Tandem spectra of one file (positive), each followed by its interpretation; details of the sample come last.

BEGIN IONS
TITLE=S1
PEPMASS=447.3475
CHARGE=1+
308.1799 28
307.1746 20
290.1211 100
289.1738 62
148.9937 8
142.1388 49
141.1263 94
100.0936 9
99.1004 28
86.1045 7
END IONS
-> Composition C28H47O4+; not identified further. A better scan would help confirm this. Some main peaks are unassigned, so the spectrum may be mixed. tR 27.0 min.

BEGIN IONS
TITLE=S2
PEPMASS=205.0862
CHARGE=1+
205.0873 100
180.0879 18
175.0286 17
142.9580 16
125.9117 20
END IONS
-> Tentative composition C12H13O3+. tR 27.0 min.

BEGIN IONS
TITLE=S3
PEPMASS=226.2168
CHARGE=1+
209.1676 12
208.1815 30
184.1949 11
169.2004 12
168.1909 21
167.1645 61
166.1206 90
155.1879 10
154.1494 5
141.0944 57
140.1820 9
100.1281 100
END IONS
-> Tentative composition C14H28NO+. A better scan would help confirm this. Some main peaks are unassigned, so the spectrum may be mixed. tR 27.1 min.

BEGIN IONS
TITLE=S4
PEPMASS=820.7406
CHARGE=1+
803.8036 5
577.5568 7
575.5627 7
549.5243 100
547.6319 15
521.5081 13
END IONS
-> Ion C51H98NO6+, likely [M+NH4]+ of C51H94O6; structure open. Likely class: Glycerolipids. A better scan would help confirm this. tR 27.2 min.
Assigned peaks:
- 577.5568: C38H73O3+
- 549.5243: C36H69O3+

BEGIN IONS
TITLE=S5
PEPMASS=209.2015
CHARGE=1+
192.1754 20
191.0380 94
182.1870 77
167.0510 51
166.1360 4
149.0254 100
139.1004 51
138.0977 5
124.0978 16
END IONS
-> Composition C13H25N2+; not identified further. A better scan would help confirm this. Some main peaks are unassigned, so the spectrum may be mixed. tR 27.2 min.

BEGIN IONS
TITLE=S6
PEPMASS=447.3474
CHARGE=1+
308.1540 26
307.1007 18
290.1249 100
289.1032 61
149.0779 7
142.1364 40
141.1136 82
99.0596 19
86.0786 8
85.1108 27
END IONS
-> Tentative composition C28H47O4+. A better scan would help confirm this. Some main peaks are unassigned, so the spectrum may be mixed. tR 27.3 min.

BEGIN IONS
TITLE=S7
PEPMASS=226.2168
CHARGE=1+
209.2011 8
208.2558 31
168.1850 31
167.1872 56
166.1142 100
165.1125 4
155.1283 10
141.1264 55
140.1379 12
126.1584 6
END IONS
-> Tentative composition C14H28NO+. A better scan would help confirm this. Some main peaks are unassigned, so the spectrum may be mixed. tR 27.5 min.

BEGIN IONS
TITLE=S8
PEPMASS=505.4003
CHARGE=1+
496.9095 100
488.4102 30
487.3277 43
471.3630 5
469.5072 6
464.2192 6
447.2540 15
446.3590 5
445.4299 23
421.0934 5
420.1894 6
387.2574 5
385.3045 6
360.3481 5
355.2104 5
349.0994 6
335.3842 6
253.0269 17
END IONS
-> Tentative composition C30H53N2O4+. A better scan would help confirm this. Some main peaks are unassigned, so the spectrum may be mixed. tR 27.7 min.

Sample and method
Mass spectrometer: LTQ Velos ETD
Method: LC-MS/MS lipidomics, positive mode
Run type: blank
Dataset: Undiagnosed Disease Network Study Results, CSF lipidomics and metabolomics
